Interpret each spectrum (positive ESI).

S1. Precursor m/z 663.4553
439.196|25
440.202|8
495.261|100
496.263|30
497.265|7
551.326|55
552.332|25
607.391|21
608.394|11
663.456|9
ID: Composition C42H64O4P+; not identified further. This scan alone may not settle the call. RT = 6.7 min

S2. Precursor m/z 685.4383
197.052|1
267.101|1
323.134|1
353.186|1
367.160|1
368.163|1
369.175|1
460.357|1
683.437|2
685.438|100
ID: Best ion formula, uncertain: C42H63NaO4P+. Another ion of the same compound would help confirm this. RT = 6.7 min

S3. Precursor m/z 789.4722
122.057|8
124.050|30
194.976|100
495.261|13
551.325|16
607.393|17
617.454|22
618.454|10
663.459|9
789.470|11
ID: By mass alone: 124.050 C5H6N3O+. RT = 7.0 min

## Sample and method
Species: Pseudo-nitzschia multistriata
Mass spectrometer: impact HD
Material: cells (endometabolome)
Project: Pseudo-nitzschia multistriata
